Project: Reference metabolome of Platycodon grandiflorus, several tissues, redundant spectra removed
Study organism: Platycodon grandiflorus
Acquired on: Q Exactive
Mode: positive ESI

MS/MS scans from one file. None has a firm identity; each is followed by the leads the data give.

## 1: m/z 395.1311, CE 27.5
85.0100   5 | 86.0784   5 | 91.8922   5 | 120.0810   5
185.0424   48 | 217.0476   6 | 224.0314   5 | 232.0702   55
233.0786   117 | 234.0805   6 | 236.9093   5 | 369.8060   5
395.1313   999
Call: Likely Syringin, COc1cc(C=CCO)cc(OC)c1OC1OC(CO)C(O)C(O)C1O or a close isomer (C17H24O9, [M+Na]+). Likely class: Organooxygen compounds.
Possible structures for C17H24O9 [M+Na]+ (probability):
Syringin, COc1cc(C=CCO)cc(OC)c1OC1OC(CO)C(O)C(O)C1O, p=0.88
not listed, p=0.12
Assigned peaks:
m/z 395.1313 C17H24NaO9+ precursor
m/z 233.0786 C11H14NaO4+
m/z 217.0476 C10H10NaO4+
m/z 185.0424 C6H10NaO5+

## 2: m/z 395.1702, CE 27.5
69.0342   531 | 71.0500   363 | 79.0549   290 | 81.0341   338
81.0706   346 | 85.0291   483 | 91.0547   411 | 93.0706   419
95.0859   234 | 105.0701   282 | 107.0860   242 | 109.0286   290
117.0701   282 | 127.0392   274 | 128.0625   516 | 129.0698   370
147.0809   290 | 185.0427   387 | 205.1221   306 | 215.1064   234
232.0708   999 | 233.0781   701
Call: Mass differences fit C6H12O6 to 215.1064. Low-mass fragments fit 129.0698 C10H9+, 127.0392 C6H7O3+, 117.0701 C9H9+, 109.0286 C6H5O2+, 107.0860 C8H11+, 105.0701 C8H9+, 95.0859 C7H11+, 93.0706 C7H9+, 91.0547 C7H7+, 85.0291 C4H5O2+, 81.0706 C6H9+, 81.0341 C5H5O+, 79.0549 C6H7+, 69.0342 C4H5O+. Commonly read as 91.0547 (benzyl or tropylium), though other structures fit. No confident formula. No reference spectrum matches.

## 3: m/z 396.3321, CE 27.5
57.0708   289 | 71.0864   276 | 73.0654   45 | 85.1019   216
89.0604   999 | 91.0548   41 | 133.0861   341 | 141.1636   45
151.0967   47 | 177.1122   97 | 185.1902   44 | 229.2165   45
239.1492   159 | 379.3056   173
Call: Tentatively 2-[2-[2-[2-(2-decoxyethoxy)ethoxy]ethoxy]ethoxy]ethanol, CCCCCCCCCCOCCOCCOCCOCCOCCO or a related isomer (C20H42O6, [M+NH4]+). Likely class: Organooxygen compounds.
Possible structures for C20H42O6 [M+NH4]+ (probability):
2-[2-[2-[2-(2-decoxyethoxy)ethoxy]ethoxy]ethoxy]ethanol, CCCCCCCCCCOCCOCCOCCOCCOCCO, p=0.53
CCCCC(C)CCCCOCCOCCOCCOCCOCCO, p=0.06
CCCCCCC(C)CCOCCOCCOCCOCCOCCO, p=0.05
CC(C)CCCCCCCOCCOCCOCCOCCOCCO, p=0.04
CCCCCC(C)CCCOCCOCCOCCOCCOCCO, p=0.04
not listed, p=0.28
Assigned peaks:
m/z 379.3056 C20H43O6+ loss of NH3
m/z 239.1492 C10H23O6+
m/z 185.1902 C12H25O+
m/z 177.1122 C8H17O4+
m/z 151.0967 C6H15O4+
m/z 141.1636 C10H21+
m/z 133.0861 C6H13O3+
m/z 91.0548 C7H7+
m/z 89.0604 C4H9O2+
m/z 85.1019 C6H13+
m/z 73.0654 C4H9O+
m/z 71.0864 C5H11+
m/z 57.0708 C4H9+

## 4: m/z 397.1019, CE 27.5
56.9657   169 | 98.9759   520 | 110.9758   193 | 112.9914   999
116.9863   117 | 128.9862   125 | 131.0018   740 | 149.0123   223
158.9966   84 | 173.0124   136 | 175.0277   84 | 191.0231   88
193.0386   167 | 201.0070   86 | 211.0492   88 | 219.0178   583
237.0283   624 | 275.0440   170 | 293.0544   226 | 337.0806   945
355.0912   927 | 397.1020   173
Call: Probably not a sample metabolite as such: calcium adduct ion, CaC13H25O11+.

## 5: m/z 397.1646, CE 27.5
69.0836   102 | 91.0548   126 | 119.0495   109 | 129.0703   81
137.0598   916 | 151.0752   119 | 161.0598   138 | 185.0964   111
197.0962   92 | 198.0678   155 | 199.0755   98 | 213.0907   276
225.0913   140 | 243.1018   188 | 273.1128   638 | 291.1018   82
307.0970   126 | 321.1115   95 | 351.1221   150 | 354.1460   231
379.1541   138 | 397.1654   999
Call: Ion formula probably C23H25O6+.
Assigned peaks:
m/z 397.1654 C23H25O6+ precursor
m/z 379.1541 C23H23O5+ loss of H2O
m/z 354.1460 C21H22O5+•
m/z 307.0970 C19H15O4+ loss of C4H10O2
m/z 291.1018 C19H15O3+
m/z 273.1128 C16H17O4+
m/z 243.1018 C15H15O3+
m/z 225.0913 C15H13O2+
m/z 213.0907 C14H13O2+
m/z 199.0755 C13H11O2+
m/z 198.0678 C13H10O2+•
m/z 197.0962 C14H13O+
m/z 185.0964 C13H13O+
m/z 161.0598 C10H9O2+
m/z 151.0752 C9H11O2+
m/z 137.0598 C8H9O2+
m/z 129.0703 C10H9+
m/z 119.0495 C8H7O+
m/z 91.0548 C7H7+

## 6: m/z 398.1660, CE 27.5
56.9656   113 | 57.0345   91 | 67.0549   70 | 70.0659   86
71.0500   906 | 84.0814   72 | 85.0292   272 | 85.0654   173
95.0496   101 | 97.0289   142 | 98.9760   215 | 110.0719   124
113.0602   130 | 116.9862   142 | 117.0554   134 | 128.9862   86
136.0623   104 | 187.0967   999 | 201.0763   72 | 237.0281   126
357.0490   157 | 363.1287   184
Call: Ion formula probably C15H28NO11+.
Assigned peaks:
m/z 363.1287 C15H23O10+ loss of H2O + NH3
m/z 201.0763 C9H13O5+
m/z 187.0967 C9H15O4+
m/z 117.0554 C5H9O3+
m/z 113.0602 C6H9O2+
m/z 97.0289 C5H5O2+
m/z 95.0496 C6H7O+
m/z 85.0654 C5H9O+
m/z 85.0292 C4H5O2+
m/z 71.0500 C4H7O+
m/z 67.0549 C5H7+
m/z 57.0345 C3H5O+

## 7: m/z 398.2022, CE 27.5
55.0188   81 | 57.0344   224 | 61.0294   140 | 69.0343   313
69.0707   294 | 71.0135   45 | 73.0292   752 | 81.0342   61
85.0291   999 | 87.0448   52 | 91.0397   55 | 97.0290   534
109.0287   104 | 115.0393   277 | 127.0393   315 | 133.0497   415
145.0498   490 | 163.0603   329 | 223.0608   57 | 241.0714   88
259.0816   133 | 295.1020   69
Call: Tentatively C=C(C)CCOC1OC(COC2OCC(O)C(O)C2O)C(O)C(O)C1O or a related isomer (C16H28O10, [M+NH4]+). Likely class: Fatty Acyls.
Assigned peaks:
m/z 163.0603 C6H11O5+
m/z 145.0498 C6H9O4+
m/z 133.0497 C5H9O4+
m/z 127.0393 C6H7O3+
m/z 115.0393 C5H7O3+
m/z 109.0287 C6H5O2+
m/z 97.0290 C5H5O2+
m/z 91.0397 C3H7O3+
m/z 87.0448 C4H7O2+
m/z 85.0291 C4H5O2+
m/z 81.0342 C5H5O+
m/z 73.0292 C3H5O2+
m/z 71.0135 C3H3O2+
m/z 69.0707 C5H9+
m/z 69.0343 C4H5O+
m/z 61.0294 C2H5O2+
m/z 57.0344 C3H5O+
m/z 55.0188 C3H3O+

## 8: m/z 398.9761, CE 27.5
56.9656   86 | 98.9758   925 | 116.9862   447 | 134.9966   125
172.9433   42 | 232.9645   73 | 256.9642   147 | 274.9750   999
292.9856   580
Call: Reads as inorganic or metal-containing ion.

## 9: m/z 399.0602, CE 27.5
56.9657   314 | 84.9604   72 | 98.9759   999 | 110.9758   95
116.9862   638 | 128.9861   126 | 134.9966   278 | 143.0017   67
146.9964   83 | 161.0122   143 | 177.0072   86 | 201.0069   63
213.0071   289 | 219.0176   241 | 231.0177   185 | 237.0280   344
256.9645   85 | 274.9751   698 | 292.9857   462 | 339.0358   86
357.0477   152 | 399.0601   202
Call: Probably not a sample metabolite as such: calcium adduct ion, CaC15H19O10+.

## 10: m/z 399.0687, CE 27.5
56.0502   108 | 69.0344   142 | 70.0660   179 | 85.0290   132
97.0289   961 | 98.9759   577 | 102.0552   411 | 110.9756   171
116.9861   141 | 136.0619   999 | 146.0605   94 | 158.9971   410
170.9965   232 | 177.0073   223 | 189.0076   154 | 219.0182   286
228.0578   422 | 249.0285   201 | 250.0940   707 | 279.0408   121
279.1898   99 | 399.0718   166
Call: Low-mass fragments fit 136.0619 C5H6N5+, 102.0552 C4H8NO2+, 97.0289 C5H5O2+, 85.0290 C4H5O2+. Commonly read as 136.0619 (protonated adenine), though other structures fit. No confident formula. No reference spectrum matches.

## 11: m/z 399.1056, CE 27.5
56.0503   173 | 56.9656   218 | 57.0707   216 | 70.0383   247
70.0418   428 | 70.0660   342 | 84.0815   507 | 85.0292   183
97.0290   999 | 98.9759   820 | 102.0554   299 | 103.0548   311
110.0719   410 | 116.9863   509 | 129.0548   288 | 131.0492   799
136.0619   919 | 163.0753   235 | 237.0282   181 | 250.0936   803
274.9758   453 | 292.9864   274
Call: Low-mass fragments fit 136.0619 C5H6N5+, 129.0548 C6H9O3+, 110.0719 C5H8N3+, 103.0548 C8H7+, 102.0554 C4H8NO2+, 97.0290 C5H5O2+, 84.0815 C5H10N+. Commonly read as 136.0619 (protonated adenine), 110.0719 (histidine immonium), 84.0815 (lysine or pipecolate immonium), though other structures fit. No confident formula. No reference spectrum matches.

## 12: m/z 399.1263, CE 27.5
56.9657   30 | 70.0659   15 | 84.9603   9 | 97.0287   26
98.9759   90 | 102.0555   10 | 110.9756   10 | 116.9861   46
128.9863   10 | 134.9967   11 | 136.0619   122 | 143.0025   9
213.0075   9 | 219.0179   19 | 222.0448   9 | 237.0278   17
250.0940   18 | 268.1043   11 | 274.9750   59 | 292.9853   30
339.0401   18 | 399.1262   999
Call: Low-mass fragments fit 136.0619 C5H6N5+, 102.0555 C4H8NO2+, 97.0287 C5H5O2+. Commonly read as 136.0619 (protonated adenine), though other structures fit. No confident formula. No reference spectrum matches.

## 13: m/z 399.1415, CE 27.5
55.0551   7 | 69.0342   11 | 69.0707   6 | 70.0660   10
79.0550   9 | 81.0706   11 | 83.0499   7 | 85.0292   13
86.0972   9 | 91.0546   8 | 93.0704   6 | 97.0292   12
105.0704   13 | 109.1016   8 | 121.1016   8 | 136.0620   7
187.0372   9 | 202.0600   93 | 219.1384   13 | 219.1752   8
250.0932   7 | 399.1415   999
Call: Low-mass fragments fit 136.0620 C5H6N5+, 121.1016 C9H13+, 109.1016 C8H13+, 105.0704 C8H9+, 97.0292 C5H5O2+, 93.0704 C7H9+, 91.0546 C7H7+, 83.0499 C5H7O+, 81.0706 C6H9+. No confident formula. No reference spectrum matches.

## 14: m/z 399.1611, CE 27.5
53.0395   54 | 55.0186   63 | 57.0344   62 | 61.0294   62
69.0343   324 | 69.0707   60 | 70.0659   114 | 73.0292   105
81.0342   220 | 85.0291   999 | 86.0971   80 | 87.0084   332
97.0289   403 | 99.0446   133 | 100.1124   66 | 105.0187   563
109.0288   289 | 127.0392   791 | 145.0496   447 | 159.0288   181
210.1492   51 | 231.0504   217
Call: Ion formula probably C14H27N2O11+.
Assigned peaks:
m/z 210.1492 C12H20NO2+
m/z 159.0288 C6H7O5+
m/z 145.0496 C6H9O4+
m/z 127.0392 C6H7O3+
m/z 109.0288 C6H5O2+
m/z 105.0187 C3H5O4+
m/z 100.1124 C6H14N+
m/z 99.0446 C5H7O2+
m/z 97.0289 C5H5O2+
m/z 87.0084 C3H3O3+
m/z 86.0971 C5H12N+
m/z 85.0291 C4H5O2+
m/z 81.0342 C5H5O+
m/z 73.0292 C3H5O2+
m/z 70.0659 C4H8N+
m/z 69.0707 C5H9+
m/z 69.0343 C4H5O+
m/z 61.0294 C2H5O2+
m/z 57.0344 C3H5O+
m/z 55.0186 C3H3O+
m/z 53.0395 C4H5+

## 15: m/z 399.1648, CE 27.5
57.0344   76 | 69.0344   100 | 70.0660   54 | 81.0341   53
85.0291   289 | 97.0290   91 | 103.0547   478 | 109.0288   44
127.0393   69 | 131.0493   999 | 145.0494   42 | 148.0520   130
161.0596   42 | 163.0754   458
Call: Tentatively COc1cc(C=CCO)ccc1OC(CO)COC1OC(CO)C(O)C(O)C1O or a related isomer (C19H28O10, [M+H-H2O]+).
Possible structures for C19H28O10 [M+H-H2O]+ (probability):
COc1cc(C=CCO)ccc1OC(CO)COC1OC(CO)C(O)C(O)C1O, p=0.14
COc1cc(C=CCOC(CO)COC2OC(CO)C(O)C(O)C2O)ccc1O, p=0.04
not listed, p=0.82
Assigned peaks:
m/z 163.0754 C10H11O2+
m/z 161.0596 C10H9O2+
m/z 148.0520 C9H8O2+•
m/z 145.0494 C6H9O4+
m/z 131.0493 C9H7O+
m/z 127.0393 C6H7O3+
m/z 109.0288 C6H5O2+
m/z 103.0547 C8H7+
m/z 97.0290 C5H5O2+
m/z 85.0291 C4H5O2+
m/z 81.0341 C5H5O+
m/z 69.0344 C4H5O+
m/z 57.0344 C3H5O+

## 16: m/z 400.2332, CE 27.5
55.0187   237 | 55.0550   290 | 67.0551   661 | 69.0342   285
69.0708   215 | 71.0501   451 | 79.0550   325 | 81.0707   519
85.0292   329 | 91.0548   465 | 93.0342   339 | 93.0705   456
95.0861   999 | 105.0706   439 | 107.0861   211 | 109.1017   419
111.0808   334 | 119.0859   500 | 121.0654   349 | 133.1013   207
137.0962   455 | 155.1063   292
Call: Likely formula C20H30O7 ([M+NH4]+, ion C20H34NO7+).
Assigned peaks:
m/z 155.1063 C9H15O2+
m/z 137.0962 C9H13O+
m/z 133.1013 C10H13+
m/z 121.0654 C8H9O+
m/z 119.0859 C9H11+
m/z 111.0808 C7H11O+
m/z 109.1017 C8H13+
m/z 107.0861 C8H11+
m/z 105.0706 C8H9+
m/z 95.0861 C7H11+
m/z 93.0705 C7H9+
m/z 93.0342 C6H5O+
m/z 91.0548 C7H7+
m/z 85.0292 C4H5O2+
m/z 81.0707 C6H9+
m/z 79.0550 C6H7+
m/z 71.0501 C4H7O+
m/z 69.0708 C5H9+
m/z 69.0342 C4H5O+
m/z 67.0551 C5H7+
m/z 55.0550 C4H7+
m/z 55.0187 C3H3O+

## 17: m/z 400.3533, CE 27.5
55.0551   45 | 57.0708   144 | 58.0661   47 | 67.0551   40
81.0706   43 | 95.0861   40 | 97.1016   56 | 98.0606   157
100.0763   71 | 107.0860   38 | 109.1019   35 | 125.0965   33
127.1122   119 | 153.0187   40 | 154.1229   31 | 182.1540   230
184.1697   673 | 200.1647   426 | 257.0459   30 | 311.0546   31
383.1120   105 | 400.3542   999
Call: Likely formula C22H45N3O3 ([M+H]+, ion C22H46N3O3+). Likely class: Fatty Acyls.
Assigned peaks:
m/z 400.3542 C22H46N3O3+ precursor
m/z 200.1647 C11H22NO2+
m/z 184.1697 C11H22NO+
m/z 182.1540 C11H20NO+
m/z 154.1229 C9H16NO+
m/z 127.1122 C8H15O+
m/z 125.0965 C8H13O+
m/z 109.1019 C8H13+
m/z 107.0860 C8H11+
m/z 100.0763 C5H10NO+
m/z 98.0606 C5H8NO+
m/z 97.1016 C7H13+
m/z 95.0861 C7H11+
m/z 81.0706 C6H9+
m/z 67.0551 C5H7+
m/z 58.0661 C3H8N+
m/z 57.0708 C4H9+
m/z 55.0551 C4H7+

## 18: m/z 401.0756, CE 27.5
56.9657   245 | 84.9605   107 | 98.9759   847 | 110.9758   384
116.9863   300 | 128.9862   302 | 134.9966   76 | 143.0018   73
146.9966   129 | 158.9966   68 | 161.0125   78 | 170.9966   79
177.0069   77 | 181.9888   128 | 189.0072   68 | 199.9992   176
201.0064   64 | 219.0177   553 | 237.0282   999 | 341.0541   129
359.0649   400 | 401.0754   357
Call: Probably not a sample metabolite as such: calcium adduct ion, CaC15H21O10+.

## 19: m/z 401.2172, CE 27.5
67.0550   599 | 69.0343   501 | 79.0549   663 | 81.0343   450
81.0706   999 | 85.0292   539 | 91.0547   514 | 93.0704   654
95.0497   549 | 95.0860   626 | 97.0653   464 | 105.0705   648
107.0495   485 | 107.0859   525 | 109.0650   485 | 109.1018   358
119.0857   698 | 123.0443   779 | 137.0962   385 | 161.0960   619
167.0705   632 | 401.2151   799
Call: Low-mass fragments fit 161.0960 C11H13O+, 137.0962 C9H13O+, 123.0443 C7H7O2+, 119.0857 C9H11+, 109.1018 C8H13+, 109.0650 C7H9O+, 107.0859 C8H11+, 107.0495 C7H7O+, 105.0705 C8H9+, 97.0653 C6H9O+, 95.0860 C7H11+, 95.0497 C6H7O+, 93.0704 C7H9+, 91.0547 C7H7+, 81.0706 C6H9+, 79.0549 C6H7+. Commonly read as 91.0547 (benzyl or tropylium), though other structures fit. No confident formula. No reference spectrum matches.

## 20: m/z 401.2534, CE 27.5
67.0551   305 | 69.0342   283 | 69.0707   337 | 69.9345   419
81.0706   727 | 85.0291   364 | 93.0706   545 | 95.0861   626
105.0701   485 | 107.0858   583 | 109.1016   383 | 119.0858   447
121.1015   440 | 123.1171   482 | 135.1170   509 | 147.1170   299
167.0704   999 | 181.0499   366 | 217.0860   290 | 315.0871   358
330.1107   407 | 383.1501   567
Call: Likely formula C21H36O7 ([M+H]+, ion C21H37O7+).
Assigned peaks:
m/z 217.0860 C13H13O3+
m/z 181.0499 C9H9O4+
m/z 167.0704 C9H11O3+
m/z 147.1170 C11H15+
m/z 135.1170 C10H15+
m/z 123.1171 C9H15+
m/z 121.1015 C9H13+
m/z 119.0858 C9H11+
m/z 109.1016 C8H13+
m/z 107.0858 C8H11+
m/z 105.0701 C8H9+
m/z 95.0861 C7H11+
m/z 93.0706 C7H9+
m/z 85.0291 C4H5O2+
m/z 81.0706 C6H9+
m/z 69.0707 C5H9+
m/z 69.0342 C4H5O+
m/z 67.0551 C5H7+

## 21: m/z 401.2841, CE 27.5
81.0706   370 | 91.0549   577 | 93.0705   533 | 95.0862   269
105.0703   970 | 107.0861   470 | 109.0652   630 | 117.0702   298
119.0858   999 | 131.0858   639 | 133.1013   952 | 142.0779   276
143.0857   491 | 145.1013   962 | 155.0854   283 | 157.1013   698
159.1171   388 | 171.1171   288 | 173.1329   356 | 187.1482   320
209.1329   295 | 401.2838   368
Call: Ranked ion formulas (unconfirmed): C29H37O+ (score 0.89, explains 96%); C21H41N2O3S+ (score 0.09, explains 96%). If C29H37O+: peaks explained: 209.1329 C16H17+, 187.1482 C14H19+, 173.1329 C13H17+, 171.1171 C13H15+, 159.1171 C12H15+, 157.1013 C12H13+, 155.0854 C12H11+, 145.1013 C11H13+, 143.0857 C11H11+, 133.1013 C10H13+, 131.0858 C10H11+, 119.0858 C9H11+, 117.0702 C9H9+, 109.0652 C7H9O+, 107.0861 C8H11+, 105.0703 C8H9+, 95.0862 C7H11+, 93.0705 C7H9+, 91.0549 C7H7+, 81.0706 C6H9+. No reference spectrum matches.

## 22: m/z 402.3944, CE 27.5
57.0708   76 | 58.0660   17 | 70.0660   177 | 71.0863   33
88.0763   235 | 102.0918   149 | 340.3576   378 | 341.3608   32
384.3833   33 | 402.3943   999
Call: Tentatively 2-[2-(2-hydroxyethoxy)ethyl-octadecylamino]ethanol, CCCCCCCCCCCCCCCCCCN(CCO)CCOCCO or a related isomer (C24H51NO3, [M+H]+). Likely class: Organonitrogen compounds.
Possible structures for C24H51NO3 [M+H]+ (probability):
2-[2-(2-hydroxyethoxy)ethyl-octadecylamino]ethanol, CCCCCCCCCCCCCCCCCCN(CCO)CCOCCO, p=0.64
not listed, p=0.36
Assigned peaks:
m/z 402.3943 C24H52NO3+ precursor
m/z 384.3833 C24H50NO2+ loss of H2O
m/z 340.3576 C22H46NO+ loss of C2H6O2
m/z 102.0918 C5H12NO+
m/z 88.0763 C4H10NO+
m/z 71.0863 C5H11+
m/z 70.0660 C4H8N+
m/z 58.0660 C3H8N+
m/z 57.0708 C4H9+
